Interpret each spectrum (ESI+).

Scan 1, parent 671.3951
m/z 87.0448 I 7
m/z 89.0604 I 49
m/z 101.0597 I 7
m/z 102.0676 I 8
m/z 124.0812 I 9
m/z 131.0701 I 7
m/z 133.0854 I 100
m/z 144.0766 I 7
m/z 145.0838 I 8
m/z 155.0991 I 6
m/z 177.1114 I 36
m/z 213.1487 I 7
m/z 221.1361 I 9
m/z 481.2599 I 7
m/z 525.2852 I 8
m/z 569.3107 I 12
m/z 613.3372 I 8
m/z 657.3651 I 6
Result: Small ions: 144.0766 C5H10N3O2+, 89.0604 C4H9O2+, 87.0448 C4H7O2+. tR 5.5 min.

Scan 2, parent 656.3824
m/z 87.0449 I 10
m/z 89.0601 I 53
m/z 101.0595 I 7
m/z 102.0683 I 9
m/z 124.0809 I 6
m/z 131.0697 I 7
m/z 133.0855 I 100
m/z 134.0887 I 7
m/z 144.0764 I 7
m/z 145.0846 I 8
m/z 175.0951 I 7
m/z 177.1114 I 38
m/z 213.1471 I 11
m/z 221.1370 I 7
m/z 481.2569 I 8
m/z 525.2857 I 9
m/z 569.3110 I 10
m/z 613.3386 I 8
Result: Small ions: 144.0764 C5H10N3O2+, 89.0601 C4H9O2+, 87.0449 C4H7O2+. tR 5.5 min.

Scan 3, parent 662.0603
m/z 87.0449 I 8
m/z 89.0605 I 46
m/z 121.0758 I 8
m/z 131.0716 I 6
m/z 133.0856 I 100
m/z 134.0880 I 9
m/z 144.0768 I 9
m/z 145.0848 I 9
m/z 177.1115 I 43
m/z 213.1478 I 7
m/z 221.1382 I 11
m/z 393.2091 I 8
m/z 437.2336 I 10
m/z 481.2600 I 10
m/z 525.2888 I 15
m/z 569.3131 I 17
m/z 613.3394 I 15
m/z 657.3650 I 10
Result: Small ions: 144.0768 C5H10N3O2+, 131.0716 C6H11O3+, 121.0758 C7H9N2+, 89.0605 C4H9O2+, 87.0449 C4H7O2+. tR 5.5 min.

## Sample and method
Source given for the study: food metagenome
Instrument: maXis
Method: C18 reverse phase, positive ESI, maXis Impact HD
Extract: ethanol-water
Dataset: GFOP - Food - Plate1-26;28
